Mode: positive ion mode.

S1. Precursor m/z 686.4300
{85.028  40 C4H5O2+ / 86.030  13 / 89.062  17 C4H9O2+ / 95.087  27 C7H11+ / 97.105  14 / 109.103  15 C8H13+ / 111.122  12 / 139.148  17 C10H19+ / 145.050  49 C6H9O4+ / 149.133  20 C11H17+ / 151.149  14 C11H19+ / 153.162  16 / 163.059  51 C6H11O5+ / 165.066  21 / 173.044  12 C7H9O5+ / 235.242  42 C17H31+ / 236.243  12 / 253.254  51 C17H33O+ / 254.253  15 / 271.267  18 / 316.961  12 / 321.226  13 C16H33O6+ / 327.287  100 C20H39O3+ / 328.292  43 / 329.286  14 C23H37O+ / 343.236  12 / 345.297  29 C20H41O4+ / 345.386  12 / 354.173  15 / 357.684  12 / 365.132  15 / 421.229  14 / 529.332  17 / 541.023  12 / 563.306  13 / 656.309  12}
Assignment: Tentative composition C32H64NO14+. tR 6.9 min.

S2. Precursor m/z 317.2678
{79.055  20 C6H7+ / 81.072  18 / 83.088  11 / 91.054  14 C7H7+ / 95.086  92 C7H11+ / 97.101  42 C7H13+ / 99.081  10 C6H11O+ / 105.033  13 / 107.085  18 C8H11+ / 109.102  100 C8H13+ / 111.116  14 C8H15+ / 120.088  12 / 121.096  11 / 123.118  59 C9H15+ / 124.121  19 / 137.132  29 C10H17+ / 139.108  17 / 142.085  10 / 151.177  12 / 170.117  10 / 171.028  14 / 173.143  12 / 175.073  10 / 175.150  10 / 202.121  12 / 207.212  15 C15H27+ / 219.118  15 / 219.203  10 / 223.212  12 / 225.213  19 / 230.137  11 / 243.233  37 C15H31O2+ / 273.213  11 / 299.208  11 / 299.260  30 C18H35O3+ / 300.268  25}
Assignment: Ion C18H37O4+, likely [M+H]+ of C18H36O4; structure open. (p = 0.99). tR 7.6 min.

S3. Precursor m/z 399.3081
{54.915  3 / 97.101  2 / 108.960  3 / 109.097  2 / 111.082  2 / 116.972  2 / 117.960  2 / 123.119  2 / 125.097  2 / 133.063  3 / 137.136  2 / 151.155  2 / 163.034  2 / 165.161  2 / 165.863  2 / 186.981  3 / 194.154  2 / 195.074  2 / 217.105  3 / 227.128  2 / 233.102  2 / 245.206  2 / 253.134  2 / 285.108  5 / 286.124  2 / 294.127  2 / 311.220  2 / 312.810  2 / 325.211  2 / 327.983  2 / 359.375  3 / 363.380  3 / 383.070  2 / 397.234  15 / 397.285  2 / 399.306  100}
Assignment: By mass alone: 111.082 C7H11O+, 97.101 C7H13+. tR 7.7 min.

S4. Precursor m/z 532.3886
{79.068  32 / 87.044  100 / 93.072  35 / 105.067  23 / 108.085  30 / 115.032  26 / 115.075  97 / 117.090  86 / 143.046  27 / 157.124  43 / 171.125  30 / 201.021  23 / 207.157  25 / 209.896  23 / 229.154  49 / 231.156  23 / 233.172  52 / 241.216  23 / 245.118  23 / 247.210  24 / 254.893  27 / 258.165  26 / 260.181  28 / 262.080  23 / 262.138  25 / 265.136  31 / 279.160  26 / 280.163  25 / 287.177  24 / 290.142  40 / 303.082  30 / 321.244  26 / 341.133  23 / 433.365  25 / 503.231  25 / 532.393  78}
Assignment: By mass alone: 93.072 C7H9+, 87.044 C4H7O2+. tR 7.7 min.

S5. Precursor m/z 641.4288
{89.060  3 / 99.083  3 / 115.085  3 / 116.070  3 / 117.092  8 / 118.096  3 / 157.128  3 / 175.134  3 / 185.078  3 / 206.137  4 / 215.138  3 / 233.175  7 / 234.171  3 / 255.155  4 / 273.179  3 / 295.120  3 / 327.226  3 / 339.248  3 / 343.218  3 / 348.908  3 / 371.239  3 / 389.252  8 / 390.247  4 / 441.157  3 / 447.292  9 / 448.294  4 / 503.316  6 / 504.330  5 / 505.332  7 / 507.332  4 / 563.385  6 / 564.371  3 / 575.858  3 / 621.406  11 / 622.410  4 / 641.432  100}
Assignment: Precursor loses C6H6 to 563.385. By mass alone: 116.070 C5H10NO2+, 89.060 C4H9O2+. Possible markers: 89.060 (polyethylene glycol unit). tR 8.5 min.

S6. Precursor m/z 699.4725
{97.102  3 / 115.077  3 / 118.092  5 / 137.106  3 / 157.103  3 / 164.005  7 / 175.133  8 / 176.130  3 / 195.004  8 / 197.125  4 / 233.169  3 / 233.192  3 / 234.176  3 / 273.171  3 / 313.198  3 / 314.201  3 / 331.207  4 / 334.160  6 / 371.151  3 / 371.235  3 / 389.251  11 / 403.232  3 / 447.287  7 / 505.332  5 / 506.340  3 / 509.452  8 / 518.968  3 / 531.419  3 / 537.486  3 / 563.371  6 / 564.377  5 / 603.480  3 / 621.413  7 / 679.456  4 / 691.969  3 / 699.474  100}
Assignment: By mass alone: 115.077 C6H11O2+, 97.102 C7H13+. tR 9.0 min.

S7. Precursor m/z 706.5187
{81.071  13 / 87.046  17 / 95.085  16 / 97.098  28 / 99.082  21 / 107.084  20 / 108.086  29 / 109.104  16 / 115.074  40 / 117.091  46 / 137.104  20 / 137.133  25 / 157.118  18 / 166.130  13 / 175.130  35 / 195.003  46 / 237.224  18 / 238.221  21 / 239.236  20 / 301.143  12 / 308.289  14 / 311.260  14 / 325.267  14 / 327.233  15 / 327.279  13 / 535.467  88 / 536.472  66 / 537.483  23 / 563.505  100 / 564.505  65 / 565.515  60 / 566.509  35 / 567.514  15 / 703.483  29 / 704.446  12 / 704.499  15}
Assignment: By mass alone: 137.133 C10H17+, 81.071 C6H9+. tR 9.2 min.

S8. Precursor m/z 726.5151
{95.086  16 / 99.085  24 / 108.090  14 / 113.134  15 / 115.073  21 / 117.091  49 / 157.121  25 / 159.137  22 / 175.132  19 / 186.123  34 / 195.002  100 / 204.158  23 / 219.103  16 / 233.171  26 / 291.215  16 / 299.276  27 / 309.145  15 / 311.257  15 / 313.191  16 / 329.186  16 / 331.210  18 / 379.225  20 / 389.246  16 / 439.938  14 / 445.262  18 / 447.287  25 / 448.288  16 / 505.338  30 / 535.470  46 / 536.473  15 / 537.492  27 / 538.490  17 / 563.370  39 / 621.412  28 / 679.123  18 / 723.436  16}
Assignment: By mass alone: 113.134 C8H17+, 95.086 C7H11+. tR 9.2 min.

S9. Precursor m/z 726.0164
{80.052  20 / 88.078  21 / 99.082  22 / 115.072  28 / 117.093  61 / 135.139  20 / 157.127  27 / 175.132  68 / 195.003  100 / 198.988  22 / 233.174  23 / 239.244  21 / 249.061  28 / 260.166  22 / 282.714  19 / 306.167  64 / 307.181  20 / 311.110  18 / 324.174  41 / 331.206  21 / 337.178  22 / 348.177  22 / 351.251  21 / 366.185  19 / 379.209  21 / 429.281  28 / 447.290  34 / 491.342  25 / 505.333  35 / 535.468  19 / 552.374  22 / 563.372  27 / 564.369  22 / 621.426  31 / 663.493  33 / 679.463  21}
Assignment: By mass alone: 88.078 C4H10NO+. tR 9.2 min.

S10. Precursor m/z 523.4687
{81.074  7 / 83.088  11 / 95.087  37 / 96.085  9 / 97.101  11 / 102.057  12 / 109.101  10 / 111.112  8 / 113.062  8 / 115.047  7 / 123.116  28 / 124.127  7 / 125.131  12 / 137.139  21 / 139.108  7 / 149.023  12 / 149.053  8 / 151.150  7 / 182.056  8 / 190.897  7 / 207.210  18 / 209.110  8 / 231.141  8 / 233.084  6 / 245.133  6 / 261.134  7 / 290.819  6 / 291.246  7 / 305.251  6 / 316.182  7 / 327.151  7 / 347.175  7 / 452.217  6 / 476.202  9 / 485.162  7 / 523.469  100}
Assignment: By mass alone: 97.101 C7H13+, 95.087 C7H11+. tR 9.5 min.

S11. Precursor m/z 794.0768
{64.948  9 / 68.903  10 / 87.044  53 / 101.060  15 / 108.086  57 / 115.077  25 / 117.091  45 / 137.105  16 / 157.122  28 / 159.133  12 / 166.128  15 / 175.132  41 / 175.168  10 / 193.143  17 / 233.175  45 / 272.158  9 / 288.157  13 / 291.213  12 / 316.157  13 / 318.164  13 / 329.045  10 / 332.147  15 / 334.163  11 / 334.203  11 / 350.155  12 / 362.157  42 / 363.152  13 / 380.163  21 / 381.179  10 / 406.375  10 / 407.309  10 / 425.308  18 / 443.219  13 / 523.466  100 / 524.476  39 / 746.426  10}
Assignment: By mass alone: 115.077 C6H11O2+, 87.044 C4H7O2+. tR 9.9 min.

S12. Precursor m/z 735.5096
{77.041  10 / 79.054  10 C6H7+ / 85.105  9 / 93.070  9 C7H9+ / 95.087  13 C7H11+ / 121.097  9 / 125.131  12 C9H17+ / 127.148  9 C9H19+ / 149.131  11 C11H17+ / 150.142  9 / 167.136  9 / 177.160  12 / 210.971  15 / 225.220  9 C15H29O+ / 299.253  11 / 313.270  17 / 321.235  10 / 340.292  9 / 373.205  9 / 417.144  9 / 450.203  10 / 503.350  9 C27H52O6P+ / 563.369  18 C29H56O8P+ / 563.502  100 C36H67O4+ / 564.503  46 / 565.508  11 / 591.447  9 / 591.531  25 / 592.539  16 / 593.550  9 C38H73O4+ / 604.443  10 / 675.495  10 C37H72O8P+ / 689.350  12 / 733.478  13 / 735.512  17 C39H76O10P+ precursor / 735.519  14 C39H76O10P+ precursor}
Assignment: Ion C39H76O10P+, likely [M+H]+ of C39H75O10P; structure open. (p = 0.75). tR 10.0 min.

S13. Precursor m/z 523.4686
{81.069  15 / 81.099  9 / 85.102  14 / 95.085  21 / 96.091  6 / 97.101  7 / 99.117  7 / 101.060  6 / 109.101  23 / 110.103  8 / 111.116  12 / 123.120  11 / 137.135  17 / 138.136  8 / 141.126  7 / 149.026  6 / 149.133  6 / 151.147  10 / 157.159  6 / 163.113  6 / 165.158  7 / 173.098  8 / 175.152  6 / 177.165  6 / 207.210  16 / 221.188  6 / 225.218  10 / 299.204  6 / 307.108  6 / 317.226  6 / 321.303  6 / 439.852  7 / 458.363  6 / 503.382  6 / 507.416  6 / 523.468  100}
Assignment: By mass alone: 149.133 C11H17+, 111.116 C8H15+, 99.117 C7H15+, 97.101 C7H13+, 85.102 C6H13+. tR 10.0 min.

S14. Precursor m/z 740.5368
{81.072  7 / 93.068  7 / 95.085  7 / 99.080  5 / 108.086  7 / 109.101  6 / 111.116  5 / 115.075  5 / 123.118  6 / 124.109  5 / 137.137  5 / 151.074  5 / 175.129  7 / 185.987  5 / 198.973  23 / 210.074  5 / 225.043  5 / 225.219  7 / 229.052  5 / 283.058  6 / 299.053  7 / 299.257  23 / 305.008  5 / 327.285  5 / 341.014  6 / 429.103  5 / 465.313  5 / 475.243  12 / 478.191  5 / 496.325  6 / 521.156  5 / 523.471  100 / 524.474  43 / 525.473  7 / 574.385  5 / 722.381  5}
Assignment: By mass alone: 123.118 C9H15+, 81.072 C6H9+. tR 10.2 min.

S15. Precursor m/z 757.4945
{79.057  4 / 95.086  6 C7H11+ / 98.077  5 / 108.088  4 / 117.092  8 C6H13O2+ / 135.119  7 C10H15+ / 186.069  4 / 195.003  100 C3H9NaO6P+ / 196.007  4 / 197.010  4 C8H5O6+ / 299.256  6 C18H35O3+ / 302.206  4 / 339.289  5 / 380.242  6 / 380.751  7 / 409.268  6 / 429.272  5 / 438.782  5 / 467.305  10 C26H43O7+ / 505.340  7 / 516.859  5 / 523.471  17 / 524.475  7 / 525.349  6 / 539.498  5 / 563.503  9 / 564.505  4 / 565.507  4 / 583.389  6 / 585.479  7 / 586.491  6 / 641.938  6 / 700.485  5 / 738.487  5 / 755.450  14 / 757.505  17 C39H75NaO10P+ precursor}
Assignment: Tentative composition C39H75NaO10P+. A better scan would help confirm this. (p = 0.52). tR 10.2 min.

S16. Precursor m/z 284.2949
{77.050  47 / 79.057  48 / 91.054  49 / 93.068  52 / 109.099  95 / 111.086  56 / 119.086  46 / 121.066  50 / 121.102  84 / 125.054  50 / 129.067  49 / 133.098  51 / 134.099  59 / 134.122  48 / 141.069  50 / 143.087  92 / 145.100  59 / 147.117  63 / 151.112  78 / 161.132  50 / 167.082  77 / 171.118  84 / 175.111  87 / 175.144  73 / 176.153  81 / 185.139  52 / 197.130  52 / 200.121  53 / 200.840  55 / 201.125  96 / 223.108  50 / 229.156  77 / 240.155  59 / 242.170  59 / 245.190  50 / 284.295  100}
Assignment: Tentative composition C18H38NO+. Much of the strong signal is not assigned to this ion. tR 10.3 min.

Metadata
Source given for the study: environmental samples
Mass spectrometer: maXis
Preparation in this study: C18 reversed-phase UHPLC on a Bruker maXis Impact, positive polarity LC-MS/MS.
Setting: cave
Material: bacterial isolate
Data set: Cave Bacteria Metabolic Profiling
